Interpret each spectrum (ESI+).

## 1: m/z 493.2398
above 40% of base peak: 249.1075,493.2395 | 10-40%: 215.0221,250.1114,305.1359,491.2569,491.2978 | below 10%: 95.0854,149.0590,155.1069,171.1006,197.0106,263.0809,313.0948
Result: Ion C24H38NaO9+, likely [M+Na]+ of C24H38O9; structure open. A better scan would help confirm this. It comes off at 314 s.
Assigned peaks: 95.0854: C7H11+ | 149.0590: C7H10NaO2+ | 155.1069: C9H15O2+ | 171.1006: C7H16NaO3+ | 197.0106: C8H5O6+ | 305.1359: C15H22NaO5+ (C9H16O4 lost) | 313.0948: C14H17O8+ (C10H21NaO lost) | 493.2395: precursor

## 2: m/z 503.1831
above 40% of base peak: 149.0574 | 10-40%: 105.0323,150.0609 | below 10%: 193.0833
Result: Ranked ion formulas (unconfirmed): C24H33NaO8P+ (score 0.13, explains 95%). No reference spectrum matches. It comes off at 371 s.

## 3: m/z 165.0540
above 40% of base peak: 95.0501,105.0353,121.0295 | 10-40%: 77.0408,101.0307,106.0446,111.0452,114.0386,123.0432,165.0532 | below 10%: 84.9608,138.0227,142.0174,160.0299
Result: Best ion formula, uncertain: C9H9O3+. A better scan would help confirm this. It comes off at 313 s.
Assigned peaks: 95.0501: C6H7O+ (C3H2O2 lost) | 105.0353: C7H5O+ (C2H4O2 lost) | 111.0452: C6H7O2+ (C3H2O lost) | 121.0295: C7H5O2+ (C2H4O lost)

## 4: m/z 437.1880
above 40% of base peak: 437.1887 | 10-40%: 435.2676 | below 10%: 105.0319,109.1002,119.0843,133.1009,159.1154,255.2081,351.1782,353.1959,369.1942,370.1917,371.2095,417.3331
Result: Formula: undetermined. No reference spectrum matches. It comes off at 348 s.

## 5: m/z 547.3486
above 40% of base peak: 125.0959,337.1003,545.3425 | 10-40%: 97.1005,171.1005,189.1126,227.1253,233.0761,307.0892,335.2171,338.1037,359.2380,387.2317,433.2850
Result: Best ion formula, uncertain: C28H51O10+. A better scan would help confirm this. It comes off at 337 s.

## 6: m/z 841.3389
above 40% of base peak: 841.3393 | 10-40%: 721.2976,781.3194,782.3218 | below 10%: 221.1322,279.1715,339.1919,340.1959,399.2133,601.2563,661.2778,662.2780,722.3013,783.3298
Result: Neutral losses: C2H4O2 to 781.3194, C6H12O6 to 661.2778. Formula: undetermined. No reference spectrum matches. It comes off at 343 s.

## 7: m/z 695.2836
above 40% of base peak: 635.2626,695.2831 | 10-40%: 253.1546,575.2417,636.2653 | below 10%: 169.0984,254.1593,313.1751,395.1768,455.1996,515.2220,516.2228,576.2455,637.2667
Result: Neutral losses: C2H4O2 to 635.2626, C6H12O6 to 515.2220. Formula: undetermined. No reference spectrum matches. It comes off at 329 s.

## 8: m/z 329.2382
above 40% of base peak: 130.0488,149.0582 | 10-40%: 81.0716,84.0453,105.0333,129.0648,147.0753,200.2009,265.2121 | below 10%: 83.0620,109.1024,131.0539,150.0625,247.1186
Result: By mass alone: 109.1024 C8H13+, 84.0453 C4H6NO+, 83.0620 C4H7N2+, 81.0716 C6H9+. Often a marker: 84.0453 (glutamate or glutamine fragment); isomers are possible. Formula: undetermined. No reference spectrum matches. It comes off at 331 s.

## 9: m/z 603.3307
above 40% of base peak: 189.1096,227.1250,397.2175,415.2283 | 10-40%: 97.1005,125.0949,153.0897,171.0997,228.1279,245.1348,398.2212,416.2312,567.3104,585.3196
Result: Best ion formula, uncertain: C30H49O12+. What was isolated is the M+2 isotope of that ion. It comes off at 349 s.

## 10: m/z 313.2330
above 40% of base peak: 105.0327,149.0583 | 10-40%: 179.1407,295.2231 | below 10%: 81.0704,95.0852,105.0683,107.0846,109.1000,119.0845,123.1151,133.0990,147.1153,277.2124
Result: Neutral losses: H2O to 295.2231. By mass alone: 81.0704 C6H9+. Formula: undetermined. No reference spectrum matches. It comes off at 354 s.

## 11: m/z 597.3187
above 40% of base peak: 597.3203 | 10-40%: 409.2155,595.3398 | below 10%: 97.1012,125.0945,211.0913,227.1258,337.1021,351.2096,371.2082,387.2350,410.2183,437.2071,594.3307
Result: By mass alone: 97.1012 C7H13+. Formula: undetermined. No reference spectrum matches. It comes off at 345 s.

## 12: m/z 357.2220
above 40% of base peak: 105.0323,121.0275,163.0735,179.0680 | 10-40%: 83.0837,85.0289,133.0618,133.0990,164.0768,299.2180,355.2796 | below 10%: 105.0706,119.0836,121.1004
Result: By mass alone: 105.0706 C8H9+, 85.0289 C4H5O2+. Formula: undetermined. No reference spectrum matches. It comes off at 355 s.

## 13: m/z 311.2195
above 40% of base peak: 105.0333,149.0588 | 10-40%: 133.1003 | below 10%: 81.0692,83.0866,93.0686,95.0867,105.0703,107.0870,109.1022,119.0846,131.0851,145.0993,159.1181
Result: By mass alone: 109.1022 C8H13+, 107.0870 C8H11+, 95.0867 C7H11+, 83.0866 C6H11+. Formula: undetermined. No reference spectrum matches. It comes off at 332 s.

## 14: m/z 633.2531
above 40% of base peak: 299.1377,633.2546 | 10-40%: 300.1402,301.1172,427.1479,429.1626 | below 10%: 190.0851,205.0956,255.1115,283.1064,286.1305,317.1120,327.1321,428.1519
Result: Best ion formula, uncertain: C33H37N4O9+. This spectrum alone may not be enough to confirm it. It comes off at 315 s.
Assigned peaks: 205.0956: C6H13N4O4+ | 286.1305: C13H20NO6+ | 301.1172: C11H17N4O6+ | 327.1321: C13H19N4O6+ | 427.1479: C17H23N4O9+ | 633.2546: precursor

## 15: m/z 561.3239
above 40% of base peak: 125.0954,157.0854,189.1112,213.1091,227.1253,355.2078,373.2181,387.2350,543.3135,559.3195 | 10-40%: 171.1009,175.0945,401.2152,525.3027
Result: Neutral losses: H2O to 543.3135, 2 H2O to 525.3027. Formula: undetermined. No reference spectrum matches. It comes off at 332 s.

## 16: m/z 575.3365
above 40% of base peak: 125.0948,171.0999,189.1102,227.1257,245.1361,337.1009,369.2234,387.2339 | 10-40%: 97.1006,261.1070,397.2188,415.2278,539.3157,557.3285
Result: Neutral losses: H2O to 557.3285, 2 H2O to 539.3157. By mass alone: 97.1006 C7H13+. Formula: undetermined. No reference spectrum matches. It comes off at 343 s.

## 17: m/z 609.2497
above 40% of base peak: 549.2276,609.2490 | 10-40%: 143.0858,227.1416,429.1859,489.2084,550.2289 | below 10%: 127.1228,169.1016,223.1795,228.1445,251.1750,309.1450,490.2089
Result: Neutral losses: C2H4O2 to 549.2276, C6H12O6 to 429.1859. By mass alone: 127.1228 C7H15N2+. Formula: undetermined. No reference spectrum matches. It comes off at 317 s.

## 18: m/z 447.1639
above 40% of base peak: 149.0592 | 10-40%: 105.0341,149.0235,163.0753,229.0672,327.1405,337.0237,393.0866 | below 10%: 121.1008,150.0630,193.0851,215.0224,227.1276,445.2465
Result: Best ion formula, uncertain: C23H27O9+. Another ion of the same compound would help confirm this. It comes off at 309 s.

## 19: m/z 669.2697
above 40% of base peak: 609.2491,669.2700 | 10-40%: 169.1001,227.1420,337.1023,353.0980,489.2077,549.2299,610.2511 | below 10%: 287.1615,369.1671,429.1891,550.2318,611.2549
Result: Neutral losses: C2H4O2 to 609.2491, C6H12O6 to 489.2077. Formula: undetermined. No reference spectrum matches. It comes off at 317 s.

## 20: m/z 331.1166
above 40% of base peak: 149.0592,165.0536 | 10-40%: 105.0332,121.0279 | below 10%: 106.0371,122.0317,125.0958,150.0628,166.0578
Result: Ion C18H19O6+, likely [M+H]+ of C18H18O6; structure open. Class: Benzene and substituted derivatives. It comes off at 316 s.
Possible structures for C18H18O6 [M+H]+ (probability): O=C(OCCOCCOC(=O)c1ccc(O)cc1)c1ccccc1 (in silico), p=16% | O=C(OCCOCCOC(=O)c1ccccc1O)c1ccccc1 (in silico), p=3% | not listed, p=81%
Assigned peaks: 105.0332: C7H5O+ | 121.0279: C7H5O2+ | 125.0958: C8H13O+ | 149.0592: C9H9O2+ (C9H10O4 lost)

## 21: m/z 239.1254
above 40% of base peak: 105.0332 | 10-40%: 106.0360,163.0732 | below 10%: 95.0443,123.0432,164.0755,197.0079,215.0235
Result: Ranked ion formulas (unconfirmed): C8H19N2O6+ (score 0.30, explains 60%). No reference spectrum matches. It comes off at 344 s.

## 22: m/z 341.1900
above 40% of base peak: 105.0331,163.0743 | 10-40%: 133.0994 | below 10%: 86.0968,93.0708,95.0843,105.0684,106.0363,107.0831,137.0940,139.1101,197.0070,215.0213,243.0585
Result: By mass alone: 93.0708 C7H9+, 86.0968 C5H12N+. Formula: undetermined. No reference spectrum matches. It comes off at 347 s.

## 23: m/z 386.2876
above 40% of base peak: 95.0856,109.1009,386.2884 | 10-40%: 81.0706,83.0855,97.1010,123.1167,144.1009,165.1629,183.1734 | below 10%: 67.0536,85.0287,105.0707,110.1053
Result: By mass alone: 105.0707 C8H9+, 97.1010 C7H13+, 83.0855 C6H11+, 81.0706 C6H9+. Formula: undetermined. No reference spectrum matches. It comes off at 327 s.

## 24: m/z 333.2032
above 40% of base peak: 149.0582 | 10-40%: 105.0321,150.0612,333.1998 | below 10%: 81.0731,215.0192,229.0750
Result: Best ion formula, uncertain: C18H30NaO4+. Another ion of the same compound would help confirm this. It comes off at 355 s.
Assigned peaks: 105.0321: C5H6NaO+ | 149.0582: C7H10NaO2+ (C11H20O2 lost)

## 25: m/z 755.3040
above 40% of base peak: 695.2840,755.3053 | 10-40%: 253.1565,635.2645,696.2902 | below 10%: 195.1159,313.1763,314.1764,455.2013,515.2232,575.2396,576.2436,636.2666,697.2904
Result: Neutral losses: C2H4O2 to 695.2840, C6H12O6 to 575.2396. Formula: undetermined. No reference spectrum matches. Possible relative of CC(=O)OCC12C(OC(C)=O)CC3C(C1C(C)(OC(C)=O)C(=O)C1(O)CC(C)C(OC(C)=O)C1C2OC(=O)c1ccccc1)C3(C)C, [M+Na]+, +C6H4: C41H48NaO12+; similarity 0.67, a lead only. It comes off at 329 s.

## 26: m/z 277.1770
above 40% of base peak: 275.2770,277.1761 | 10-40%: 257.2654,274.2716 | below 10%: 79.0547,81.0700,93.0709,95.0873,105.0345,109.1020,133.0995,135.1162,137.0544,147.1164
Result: By mass alone: 109.1020 C8H13+, 95.0873 C7H11+, 93.0709 C7H9+, 79.0547 C6H7+. Formula: undetermined. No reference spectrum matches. It comes off at 318 s.

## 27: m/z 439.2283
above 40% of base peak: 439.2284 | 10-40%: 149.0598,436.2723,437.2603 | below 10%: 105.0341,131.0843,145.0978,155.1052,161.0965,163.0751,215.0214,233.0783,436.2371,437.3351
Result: Formula: undetermined. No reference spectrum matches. It comes off at 312 s.

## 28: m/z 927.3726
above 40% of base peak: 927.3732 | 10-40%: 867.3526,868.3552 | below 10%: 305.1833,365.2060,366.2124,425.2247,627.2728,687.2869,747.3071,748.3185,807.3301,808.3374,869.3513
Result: Neutral losses: C2H4O2 to 867.3526, C6H12O6 to 747.3071. Formula: undetermined. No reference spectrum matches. It comes off at 351 s.

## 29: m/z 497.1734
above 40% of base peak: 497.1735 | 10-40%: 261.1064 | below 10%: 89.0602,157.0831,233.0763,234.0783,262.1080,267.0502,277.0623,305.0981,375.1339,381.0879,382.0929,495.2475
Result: By mass alone: 89.0602 C4H9O2+. Formula: undetermined. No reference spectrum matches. It comes off at 337 s.

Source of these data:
Organism or sample type: Homo sapiens
MS platform: maXis
Study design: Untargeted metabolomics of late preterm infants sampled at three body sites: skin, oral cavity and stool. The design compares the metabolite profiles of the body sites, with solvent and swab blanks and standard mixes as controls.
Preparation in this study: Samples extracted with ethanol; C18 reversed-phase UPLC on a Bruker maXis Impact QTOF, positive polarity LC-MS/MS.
Clinical group: healthy late preterm infant
Material: feces
Method: C18 RP-UPLC maXis Impact positive mode
Keywords: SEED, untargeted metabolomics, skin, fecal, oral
